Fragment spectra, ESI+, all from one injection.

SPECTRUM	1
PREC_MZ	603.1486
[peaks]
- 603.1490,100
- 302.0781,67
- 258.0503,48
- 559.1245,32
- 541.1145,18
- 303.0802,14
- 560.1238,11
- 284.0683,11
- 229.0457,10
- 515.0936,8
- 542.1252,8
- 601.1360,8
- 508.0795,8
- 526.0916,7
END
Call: Possibly a dimer of the ion at 302.0781. Formula: undetermined. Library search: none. Observed at 277 s.

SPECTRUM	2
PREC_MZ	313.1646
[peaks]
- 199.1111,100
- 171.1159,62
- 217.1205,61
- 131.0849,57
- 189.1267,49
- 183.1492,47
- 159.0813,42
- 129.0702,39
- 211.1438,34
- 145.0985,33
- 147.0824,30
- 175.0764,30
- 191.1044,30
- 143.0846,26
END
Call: C16H25O6+; most likely C16H24O6 as [M+H]+. No structure assigned. Observed at 236 s.

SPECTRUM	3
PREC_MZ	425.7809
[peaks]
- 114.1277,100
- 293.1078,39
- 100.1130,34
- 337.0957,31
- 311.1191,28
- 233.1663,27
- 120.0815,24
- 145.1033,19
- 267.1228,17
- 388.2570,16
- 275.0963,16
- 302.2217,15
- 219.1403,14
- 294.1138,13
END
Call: Fragments with one fitting formula: 120.0815 C8H10N+, 114.1277 C7H16N+, 100.1130 C6H14N+. Often a marker: 120.0815 (phenylalanine immonium); isomers are possible. Formula: undetermined. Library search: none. Observed at 251 s.

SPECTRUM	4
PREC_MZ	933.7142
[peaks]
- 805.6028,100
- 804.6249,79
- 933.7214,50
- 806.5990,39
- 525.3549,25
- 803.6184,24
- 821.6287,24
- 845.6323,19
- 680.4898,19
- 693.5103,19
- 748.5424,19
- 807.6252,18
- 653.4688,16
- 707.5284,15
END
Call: Formula: undetermined. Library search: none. Observed at 608 s.

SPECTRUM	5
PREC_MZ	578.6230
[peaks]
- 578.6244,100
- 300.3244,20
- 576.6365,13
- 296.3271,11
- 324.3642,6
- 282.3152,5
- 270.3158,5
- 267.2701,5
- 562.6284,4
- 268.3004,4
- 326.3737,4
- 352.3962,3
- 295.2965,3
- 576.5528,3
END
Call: Formula: undetermined. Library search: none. Observed at 592 s.

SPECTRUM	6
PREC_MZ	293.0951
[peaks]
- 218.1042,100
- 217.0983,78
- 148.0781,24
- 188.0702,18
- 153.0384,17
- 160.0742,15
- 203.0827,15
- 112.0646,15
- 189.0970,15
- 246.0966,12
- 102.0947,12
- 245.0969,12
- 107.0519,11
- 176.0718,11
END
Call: Ranked ion formulas (unconfirmed): C14H17N2O3S+ 0.36. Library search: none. Observed at 228 s.

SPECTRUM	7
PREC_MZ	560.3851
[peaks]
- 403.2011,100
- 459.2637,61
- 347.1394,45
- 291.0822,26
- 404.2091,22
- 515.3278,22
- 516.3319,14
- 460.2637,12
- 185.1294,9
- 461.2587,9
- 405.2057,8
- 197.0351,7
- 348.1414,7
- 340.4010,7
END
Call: Precursor loses C2H7N to 515.3278. Formula: undetermined. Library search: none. Observed at 496 s.

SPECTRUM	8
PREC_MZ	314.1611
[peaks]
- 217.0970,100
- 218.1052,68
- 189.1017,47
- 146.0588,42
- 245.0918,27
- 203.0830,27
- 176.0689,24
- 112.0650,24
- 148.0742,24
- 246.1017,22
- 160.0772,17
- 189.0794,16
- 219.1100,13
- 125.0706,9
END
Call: Formula: undetermined. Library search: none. Observed at 301 s.

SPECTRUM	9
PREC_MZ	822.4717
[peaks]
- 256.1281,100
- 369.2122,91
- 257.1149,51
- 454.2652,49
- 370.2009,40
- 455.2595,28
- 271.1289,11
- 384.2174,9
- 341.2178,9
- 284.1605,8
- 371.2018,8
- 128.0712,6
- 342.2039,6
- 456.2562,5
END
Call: Fragments with one fitting formula: 128.0712 C6H10NO2+. Formula: undetermined. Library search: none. Observed at 359 s.

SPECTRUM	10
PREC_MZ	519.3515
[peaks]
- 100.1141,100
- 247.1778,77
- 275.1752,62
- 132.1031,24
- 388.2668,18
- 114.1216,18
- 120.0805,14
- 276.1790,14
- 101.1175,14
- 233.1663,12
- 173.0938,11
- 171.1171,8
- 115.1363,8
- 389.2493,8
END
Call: Fragments with one fitting formula: 171.1171 C13H15+, 120.0805 C8H10N+. Formula: undetermined. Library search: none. Observed at 244 s.

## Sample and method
Organism: Trachymyrmex septentrionalis fungus garden with fungus
Instrument: maXis
This injection: strain: JKS1884; material: fungus garden; extract: dichloromethane-methanol 2:1; method: C18 reverse phase, ESI positive, maXis Q-TOF
Data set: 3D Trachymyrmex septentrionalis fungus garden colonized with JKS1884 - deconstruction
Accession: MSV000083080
